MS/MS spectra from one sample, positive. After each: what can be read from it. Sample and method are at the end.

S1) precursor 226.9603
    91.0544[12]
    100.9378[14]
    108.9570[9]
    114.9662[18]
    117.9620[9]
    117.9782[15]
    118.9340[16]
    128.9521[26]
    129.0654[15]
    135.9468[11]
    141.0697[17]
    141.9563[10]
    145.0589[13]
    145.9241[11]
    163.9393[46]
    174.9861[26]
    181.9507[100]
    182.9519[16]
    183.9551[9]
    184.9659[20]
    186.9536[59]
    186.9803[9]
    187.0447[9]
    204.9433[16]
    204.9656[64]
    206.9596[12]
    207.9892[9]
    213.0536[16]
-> Unassigned. RT 15.0 min.

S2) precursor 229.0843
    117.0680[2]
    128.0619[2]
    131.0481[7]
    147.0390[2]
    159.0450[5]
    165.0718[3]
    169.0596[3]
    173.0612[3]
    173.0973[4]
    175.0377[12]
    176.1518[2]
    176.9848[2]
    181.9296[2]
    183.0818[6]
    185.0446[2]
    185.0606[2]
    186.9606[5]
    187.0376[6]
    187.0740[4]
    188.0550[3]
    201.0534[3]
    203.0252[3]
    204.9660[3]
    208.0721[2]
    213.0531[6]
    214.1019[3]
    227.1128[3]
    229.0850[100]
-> Ion formula C14H13O3+; adduct and structure open. A better scan would help confirm this. RT 8.4 min.

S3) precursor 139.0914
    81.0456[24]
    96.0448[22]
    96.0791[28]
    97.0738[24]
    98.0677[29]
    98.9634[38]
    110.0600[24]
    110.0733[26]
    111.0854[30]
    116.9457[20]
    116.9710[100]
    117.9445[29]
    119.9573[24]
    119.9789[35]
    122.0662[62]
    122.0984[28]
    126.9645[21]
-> No confident match or formula. RT 13.1 min.

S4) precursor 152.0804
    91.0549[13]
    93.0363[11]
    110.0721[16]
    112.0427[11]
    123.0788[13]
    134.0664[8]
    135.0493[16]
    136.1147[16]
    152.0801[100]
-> Best ion formula, uncertain: C7H10N3O+. A better scan would help confirm this. RT 12.7 min.

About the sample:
Species: Citrus sinensis
Mass spectrometer: maXis 4G
Study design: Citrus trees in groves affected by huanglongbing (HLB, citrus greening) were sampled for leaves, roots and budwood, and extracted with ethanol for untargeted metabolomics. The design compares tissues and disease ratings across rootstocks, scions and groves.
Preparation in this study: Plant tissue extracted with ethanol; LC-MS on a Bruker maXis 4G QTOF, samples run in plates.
This injection: material: Roots; hlb disease rating: 3.5; genotype: rootstock: Cleopatra Mandarin; strain: Temple
Study: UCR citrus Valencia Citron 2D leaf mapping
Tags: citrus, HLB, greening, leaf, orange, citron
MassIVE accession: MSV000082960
